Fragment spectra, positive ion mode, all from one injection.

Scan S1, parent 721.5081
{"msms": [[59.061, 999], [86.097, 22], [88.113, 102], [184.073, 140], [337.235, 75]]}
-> By mass alone: 88.113 C5H14N+, 59.061 C2H7N2+. RT = 619 s

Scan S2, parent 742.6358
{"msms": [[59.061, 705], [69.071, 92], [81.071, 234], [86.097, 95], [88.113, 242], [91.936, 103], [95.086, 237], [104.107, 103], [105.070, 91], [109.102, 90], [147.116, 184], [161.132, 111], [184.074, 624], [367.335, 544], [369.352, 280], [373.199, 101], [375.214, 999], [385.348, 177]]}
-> By mass alone: 109.102 C8H13+, 105.070 C8H9+, 104.107 C5H14NO+, 95.086 C7H11+, 88.113 C5H14N+, 86.097 C5H12N+, 81.071 C6H9+, 69.071 C5H9+, 59.061 C2H7N2+. RT = 619 s

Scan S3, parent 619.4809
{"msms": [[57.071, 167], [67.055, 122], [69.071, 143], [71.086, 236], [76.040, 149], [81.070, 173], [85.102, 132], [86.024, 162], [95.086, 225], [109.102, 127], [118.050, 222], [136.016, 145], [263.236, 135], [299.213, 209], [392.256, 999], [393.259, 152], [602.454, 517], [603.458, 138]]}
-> Precursor loses NH3 to 602.454. By mass alone: 118.050 C4H8NO3+, 109.102 C8H13+, 95.086 C7H11+, 86.024 C3H4NO2+, 85.102 C6H13+, 81.070 C6H9+, 76.040 C2H6NO2+, 71.086 C5H11+, 69.071 C5H9+, 67.055 C5H7+, 57.071 C4H9+. Ranked ion formulas (unconfirmed): C35H63N4O5+ 0.26. RT = 623 s

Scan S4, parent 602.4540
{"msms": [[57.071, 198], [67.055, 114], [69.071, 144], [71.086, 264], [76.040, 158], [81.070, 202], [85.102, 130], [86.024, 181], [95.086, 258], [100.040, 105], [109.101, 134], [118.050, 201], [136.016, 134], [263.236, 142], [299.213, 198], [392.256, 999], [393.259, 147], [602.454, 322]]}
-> Ranked ion formulas (unconfirmed): C33H65NO6P+ 0.57. The first would be C33H64NO6P as [M+H]+. Assuming C33H65NO6P+: fragment formulas: 392.256 C19H39NO5P+, 263.236 C18H31O+, 136.016 C3H7NO3P+, 118.050 C4H8NO3+, 109.101 C8H13+, 100.040 C4H6NO2+, 95.086 C7H11+, 86.024 C3H4NO2+, 85.102 C6H13+, 81.070 C6H9+, 76.040 C2H6NO2+, 71.086 C5H11+, 69.071 C5H9+, 67.055 C5H7+, 57.071 C4H9+. RT = 623 s

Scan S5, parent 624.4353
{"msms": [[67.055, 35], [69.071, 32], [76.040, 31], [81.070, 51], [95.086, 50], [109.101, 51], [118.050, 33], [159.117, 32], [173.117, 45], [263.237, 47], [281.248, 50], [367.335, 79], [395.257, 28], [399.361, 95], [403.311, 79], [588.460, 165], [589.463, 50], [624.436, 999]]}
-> Precursor loses HCl to 588.460. By mass alone: 118.050 C4H8NO3+, 109.101 C8H13+, 95.086 C7H11+, 81.070 C6H9+, 76.040 C2H6NO2+, 69.071 C5H9+, 67.055 C5H7+. RT = 624 s

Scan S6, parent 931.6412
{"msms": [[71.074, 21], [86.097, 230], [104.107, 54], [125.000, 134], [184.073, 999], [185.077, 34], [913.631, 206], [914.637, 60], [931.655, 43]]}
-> Precursor loses H2O to 913.631. By mass alone: 104.107 C5H14NO+, 86.097 C5H12N+. RT = 624 s

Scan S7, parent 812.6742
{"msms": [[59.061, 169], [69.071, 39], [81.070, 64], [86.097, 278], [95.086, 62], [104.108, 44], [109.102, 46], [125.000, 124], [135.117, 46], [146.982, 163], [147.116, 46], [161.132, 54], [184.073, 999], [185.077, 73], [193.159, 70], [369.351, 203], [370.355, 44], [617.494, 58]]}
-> By mass alone: 95.086 C7H11+, 86.097 C5H12N+, 81.070 C6H9+, 59.061 C2H7N2+. RT = 626 s

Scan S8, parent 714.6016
{"msms": [[59.061, 281], [67.055, 196, "C5H7+"], [81.071, 465, "C6H9+"], [83.086, 186, "C6H11+"], [95.086, 476, "C7H11+"], [105.070, 246, "C8H9+"], [107.086, 206, "C8H11+"], [109.102, 330, "C8H13+"], [121.101, 232, "C9H13+"], [133.101, 202, "C10H13+"], [135.117, 218, "C10H15+"], [145.101, 194, "C11H13+"], [147.117, 365, "C11H15+"], [159.117, 284, "C12H15+"], [161.132, 231, "C12H17+"], [367.336, 999, "C27H43+"], [369.351, 740, "C27H45+"], [385.345, 370, "C27H45O+"]]}
-> Ion C45H80NO5+, likely [M+NH4]+ of C45H76O5; structure open. Class: Steroids and steroid derivatives. Confidence 0.88. RT = 627 s

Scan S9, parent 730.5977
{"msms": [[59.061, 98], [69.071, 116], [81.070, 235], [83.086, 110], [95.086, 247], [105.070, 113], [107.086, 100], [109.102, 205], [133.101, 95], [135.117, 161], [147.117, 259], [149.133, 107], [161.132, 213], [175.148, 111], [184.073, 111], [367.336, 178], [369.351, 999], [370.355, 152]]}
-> Ranked ion formulas (unconfirmed): C45H80NO6+ 0.69. The first would be C45H76O6 as [M+NH4]+. Assuming C45H80NO6+: assigned ions: 369.351 C27H45+, 367.336 C27H43+, 175.148 C13H19+, 161.132 C12H17+, 149.133 C11H17+, 147.117 C11H15+, 135.117 C10H15+, 133.101 C10H13+, 109.102 C8H13+, 107.086 C8H11+, 105.070 C8H9+, 95.086 C7H11+, 83.086 C6H11+, 81.070 C6H9+, 69.071 C5H9+. RT = 627 s

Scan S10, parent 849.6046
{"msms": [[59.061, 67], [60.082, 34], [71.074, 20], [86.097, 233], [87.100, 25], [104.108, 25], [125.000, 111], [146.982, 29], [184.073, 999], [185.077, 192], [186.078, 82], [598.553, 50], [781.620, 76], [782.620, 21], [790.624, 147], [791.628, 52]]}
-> By mass alone: 86.097 C5H12N+, 59.061 C2H7N2+. RT = 628 s

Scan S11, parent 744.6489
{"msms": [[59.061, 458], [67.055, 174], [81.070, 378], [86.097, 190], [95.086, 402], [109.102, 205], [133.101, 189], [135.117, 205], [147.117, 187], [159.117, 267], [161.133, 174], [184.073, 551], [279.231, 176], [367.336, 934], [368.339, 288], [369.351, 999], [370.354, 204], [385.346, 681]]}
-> By mass alone: 161.133 C12H17+, 159.117 C12H15+, 135.117 C10H15+, 133.101 C10H13+, 109.102 C8H13+, 95.086 C7H11+, 86.097 C5H12N+, 81.070 C6H9+, 67.055 C5H7+, 59.061 C2H7N2+. RT = 628 s

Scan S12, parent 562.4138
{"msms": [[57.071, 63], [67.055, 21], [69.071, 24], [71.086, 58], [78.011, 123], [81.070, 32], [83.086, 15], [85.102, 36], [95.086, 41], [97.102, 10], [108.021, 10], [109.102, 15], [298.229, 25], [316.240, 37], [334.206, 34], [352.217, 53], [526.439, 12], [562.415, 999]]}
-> By mass alone: 109.102 C8H13+, 97.102 C7H13+, 95.086 C7H11+, 85.102 C6H13+, 83.086 C6H11+, 81.070 C6H9+, 71.086 C5H11+, 69.071 C5H9+, 67.055 C5H7+, 57.071 C4H9+. RT = 629 s

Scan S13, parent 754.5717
{"msms": [[57.034, 126, "C3H5O+"], [57.071, 403, "C4H9+"], [59.061, 969], [67.055, 87, "C5H7+"], [71.086, 497, "C5H11+"], [81.070, 181, "C6H9+"], [85.102, 326, "C6H13+"], [93.070, 87, "C7H9+"], [95.086, 175, "C7H11+"], [109.101, 169, "C8H13+"], [135.117, 121, "C10H15+"], [147.117, 175, "C11H15+"], [161.132, 119, "C12H17+"], [184.073, 108], [369.351, 487, "C27H45+"], [370.355, 128], [613.555, 999, "C41H73O3+"], [614.558, 311]]}
-> Best ion formula, uncertain: C43H81NO7P+. Class: Glycerophospholipids. Confidence 0.80. RT = 629 s

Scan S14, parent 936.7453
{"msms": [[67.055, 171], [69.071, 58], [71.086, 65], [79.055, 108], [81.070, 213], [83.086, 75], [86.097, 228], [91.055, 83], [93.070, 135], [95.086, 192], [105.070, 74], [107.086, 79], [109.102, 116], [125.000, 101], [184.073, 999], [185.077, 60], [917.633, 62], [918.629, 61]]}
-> By mass alone: 109.102 C8H13+, 107.086 C8H11+, 105.070 C8H9+, 95.086 C7H11+, 93.070 C7H9+, 91.055 C7H7+, 86.097 C5H12N+, 83.086 C6H11+, 81.070 C6H9+, 79.055 C6H7+, 71.086 C5H11+, 69.071 C5H9+, 67.055 C5H7+. RT = 630 s

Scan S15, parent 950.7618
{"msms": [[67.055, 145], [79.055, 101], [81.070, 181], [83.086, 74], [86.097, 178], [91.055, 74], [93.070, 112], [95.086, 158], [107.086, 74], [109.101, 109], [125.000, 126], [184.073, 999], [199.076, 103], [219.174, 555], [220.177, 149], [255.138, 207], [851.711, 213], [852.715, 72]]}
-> By mass alone: 109.101 C8H13+, 107.086 C8H11+, 95.086 C7H11+, 93.070 C7H9+, 91.055 C7H7+, 86.097 C5H12N+, 83.086 C6H11+, 81.070 C6H9+, 79.055 C6H7+, 67.055 C5H7+. RT = 631 s

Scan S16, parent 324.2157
{"msms": [[57.071, 21], [149.023, 999, "C8H5O3+"], [150.027, 49], [205.086, 145]]}
-> [M+NH4]+ of C18H26O4; a weak lead is 2-O-(3-methylbutyl) 1-O-pentyl benzene-1,2-dicarboxylate, CCCCCOC(=O)c1ccccc1C(=O)OCCC(C)C or something close to it. Class: Benzene and substituted derivatives. Confidence 0.51. RT = 631 s

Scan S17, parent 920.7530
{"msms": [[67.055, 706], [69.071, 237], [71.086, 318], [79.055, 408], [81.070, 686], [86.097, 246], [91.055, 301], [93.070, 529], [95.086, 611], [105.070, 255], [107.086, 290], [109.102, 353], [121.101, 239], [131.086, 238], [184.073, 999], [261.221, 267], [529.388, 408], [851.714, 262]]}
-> By mass alone: 131.086 C10H11+, 121.101 C9H13+, 109.102 C8H13+, 107.086 C8H11+, 105.070 C8H9+, 95.086 C7H11+, 93.070 C7H9+, 91.055 C7H7+, 86.097 C5H12N+, 81.070 C6H9+, 79.055 C6H7+, 71.086 C5H11+, 69.071 C5H9+, 67.055 C5H7+. Commonly read as 91.055 (benzyl or tropylium), though other structures fit. RT = 632 s

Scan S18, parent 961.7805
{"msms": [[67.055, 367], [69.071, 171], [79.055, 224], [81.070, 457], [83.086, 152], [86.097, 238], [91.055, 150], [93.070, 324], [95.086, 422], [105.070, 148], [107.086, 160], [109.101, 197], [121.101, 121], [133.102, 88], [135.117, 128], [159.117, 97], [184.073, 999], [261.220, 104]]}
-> By mass alone: 135.117 C10H15+, 133.102 C10H13+, 121.101 C9H13+, 109.101 C8H13+, 107.086 C8H11+, 105.070 C8H9+, 95.086 C7H11+, 93.070 C7H9+, 91.055 C7H7+, 86.097 C5H12N+, 83.086 C6H11+, 81.070 C6H9+, 79.055 C6H7+, 69.071 C5H9+, 67.055 C5H7+. Commonly read as 91.055 (benzyl or tropylium), though other structures fit. RT = 632 s

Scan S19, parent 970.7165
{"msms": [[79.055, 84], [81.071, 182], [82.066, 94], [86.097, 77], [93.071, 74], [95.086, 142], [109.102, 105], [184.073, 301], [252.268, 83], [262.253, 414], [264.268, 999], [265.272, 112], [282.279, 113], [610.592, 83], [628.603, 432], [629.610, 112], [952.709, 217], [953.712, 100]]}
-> Precursor loses H2O to 952.709. By mass alone: 109.102 C8H13+, 95.086 C7H11+, 93.071 C7H9+, 86.097 C5H12N+, 82.066 C5H8N+, 81.071 C6H9+, 79.055 C6H7+. RT = 632 s

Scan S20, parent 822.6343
{"msms": [[59.061, 148], [60.082, 45, "C3H10N+"], [86.097, 213, "C5H12N+"], [88.113, 33], [104.107, 23], [125.000, 86, "C2H6O4P+"], [146.982, 28], [184.073, 999], [185.077, 43], [822.636, 87, "precursor"]]}
-> Probably PC O-40:5, C48H88NO7P, as [M+H]+. Confidence 0.88. RT = 633 s

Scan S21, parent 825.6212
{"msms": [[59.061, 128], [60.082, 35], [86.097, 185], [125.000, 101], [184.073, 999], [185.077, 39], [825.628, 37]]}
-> By mass alone: 86.097 C5H12N+, 59.061 C2H7N2+. RT = 633 s

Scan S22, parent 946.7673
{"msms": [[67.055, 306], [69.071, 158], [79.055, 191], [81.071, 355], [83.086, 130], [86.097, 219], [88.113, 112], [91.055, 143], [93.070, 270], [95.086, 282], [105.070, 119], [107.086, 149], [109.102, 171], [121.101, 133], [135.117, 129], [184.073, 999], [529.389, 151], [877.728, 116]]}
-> By mass alone: 135.117 C10H15+, 121.101 C9H13+, 109.102 C8H13+, 107.086 C8H11+, 105.070 C8H9+, 95.086 C7H11+, 93.070 C7H9+, 91.055 C7H7+, 88.113 C5H14N+, 86.097 C5H12N+, 83.086 C6H11+, 81.071 C6H9+, 79.055 C6H7+, 69.071 C5H9+, 67.055 C5H7+. RT = 634 s

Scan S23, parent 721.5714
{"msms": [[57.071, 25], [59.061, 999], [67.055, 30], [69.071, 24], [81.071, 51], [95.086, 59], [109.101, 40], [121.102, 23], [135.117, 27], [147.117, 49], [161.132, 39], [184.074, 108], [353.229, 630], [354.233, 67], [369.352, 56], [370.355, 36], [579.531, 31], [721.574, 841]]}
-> By mass alone: 95.086 C7H11+, 81.071 C6H9+, 59.061 C2H7N2+. Ranked ion formulas (unconfirmed): C42H77N2O7+ 0.20. RT = 634 s

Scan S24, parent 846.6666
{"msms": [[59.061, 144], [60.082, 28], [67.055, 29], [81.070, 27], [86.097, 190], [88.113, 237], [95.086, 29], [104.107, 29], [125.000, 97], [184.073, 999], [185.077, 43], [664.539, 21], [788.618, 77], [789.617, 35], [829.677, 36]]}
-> By mass alone: 88.113 C5H14N+, 86.097 C5H12N+, 59.061 C2H7N2+. RT = 635 s

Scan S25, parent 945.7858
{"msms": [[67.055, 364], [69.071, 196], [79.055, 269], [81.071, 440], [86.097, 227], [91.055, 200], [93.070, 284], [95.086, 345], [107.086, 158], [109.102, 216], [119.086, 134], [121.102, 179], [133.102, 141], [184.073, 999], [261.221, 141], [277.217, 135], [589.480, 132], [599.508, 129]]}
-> By mass alone: 133.102 C10H13+, 121.102 C9H13+, 119.086 C9H11+, 109.102 C8H13+, 107.086 C8H11+, 95.086 C7H11+, 93.070 C7H9+, 91.055 C7H7+, 86.097 C5H12N+, 81.071 C6H9+, 79.055 C6H7+, 69.071 C5H9+, 67.055 C5H7+. Commonly read as 91.055 (benzyl or tropylium), though other structures fit. RT = 635 s

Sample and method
Organism or sample type: Homo sapiens
Material: plasma
Extract: chloroform/methanol (2:1)
Dataset: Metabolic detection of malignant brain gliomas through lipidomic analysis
